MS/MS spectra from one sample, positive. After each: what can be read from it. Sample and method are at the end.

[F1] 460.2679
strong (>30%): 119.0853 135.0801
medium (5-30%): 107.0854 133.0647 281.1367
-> Ion C26H38NO6+, likely [M+NH4]+ of C26H34O6; structure open. This scan alone may not settle the call. (p = 0.70). RT 5.1 min.

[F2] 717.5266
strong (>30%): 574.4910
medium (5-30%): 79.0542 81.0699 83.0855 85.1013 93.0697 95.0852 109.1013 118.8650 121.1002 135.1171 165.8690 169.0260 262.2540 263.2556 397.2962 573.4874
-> Composition C39H75NO8P+; not identified further. The selected precursor is its M+1 isotope peak. RT 6.2 min.

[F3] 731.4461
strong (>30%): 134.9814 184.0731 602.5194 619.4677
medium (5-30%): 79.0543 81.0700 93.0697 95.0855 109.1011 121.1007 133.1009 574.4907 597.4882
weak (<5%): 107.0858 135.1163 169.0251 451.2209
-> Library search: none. Formula: undetermined. By mass alone: 109.1011 C8H13+, 95.0855 C7H11+, 93.0697 C7H9+, 81.0700 C6H9+, 79.0543 C6H7+. RT 5.4 min.

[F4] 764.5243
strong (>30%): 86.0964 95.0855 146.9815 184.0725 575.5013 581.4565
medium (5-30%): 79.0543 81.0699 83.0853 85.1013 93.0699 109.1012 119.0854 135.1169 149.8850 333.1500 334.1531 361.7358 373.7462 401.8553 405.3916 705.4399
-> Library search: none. Formula: undetermined. By mass alone: 109.1012 C8H13+, 95.0855 C7H11+, 86.0964 C5H12N+, 81.0699 C6H9+, 79.0543 C6H7+. RT 5.3 min.

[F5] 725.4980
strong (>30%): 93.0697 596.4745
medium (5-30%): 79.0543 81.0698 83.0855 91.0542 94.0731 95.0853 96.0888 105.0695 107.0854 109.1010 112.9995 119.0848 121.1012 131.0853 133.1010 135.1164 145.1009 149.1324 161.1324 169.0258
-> Ion formula probably C40H71NO8P+. The selected precursor is its M+1 isotope peak. (p = 0.70). RT 6.6 min.

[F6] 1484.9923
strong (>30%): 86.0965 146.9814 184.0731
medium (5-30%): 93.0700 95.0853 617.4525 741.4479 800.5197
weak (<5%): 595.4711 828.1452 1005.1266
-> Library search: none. Formula: undetermined. By mass alone: 95.0853 C7H11+, 93.0700 C7H9+, 86.0965 C5H12N+. RT 7.6 min.

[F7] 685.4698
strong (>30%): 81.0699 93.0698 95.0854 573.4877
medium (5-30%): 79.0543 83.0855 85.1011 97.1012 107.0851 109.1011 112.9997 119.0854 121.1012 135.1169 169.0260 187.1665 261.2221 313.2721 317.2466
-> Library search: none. Ranked ion formulas (unconfirmed): C38H71O6P2+ (97% of fragment height); C40H66N2O5P+ (97% of fragment height). By mass alone: 121.1012 C9H13+, 109.1011 C8H13+, 95.0854 C7H11+, 93.0698 C7H9+, 81.0699 C6H9+. RT 7.5 min.

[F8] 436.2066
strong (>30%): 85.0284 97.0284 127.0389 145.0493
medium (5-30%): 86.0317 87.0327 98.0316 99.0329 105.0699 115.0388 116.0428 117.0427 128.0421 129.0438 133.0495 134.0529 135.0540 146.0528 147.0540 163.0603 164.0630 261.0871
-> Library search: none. Formula: undetermined. By mass alone: 129.0438 C8H5N2+, 127.0389 C6H7O3+, 115.0388 C5H7O3+, 97.0284 C5H5O2+, 85.0284 C4H5O2+. RT 2.2 min.

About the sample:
Source: Cucumis melo and Bacillus subtilis
Acquired on: Q Exactive
Preparation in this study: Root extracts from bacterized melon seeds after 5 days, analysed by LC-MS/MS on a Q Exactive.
Strain: FZB42
Setting: root position: mitad
Material: seed root
Time: 5 days
Genotype: fen knockout
Data set: Bacterized roots 3
Repository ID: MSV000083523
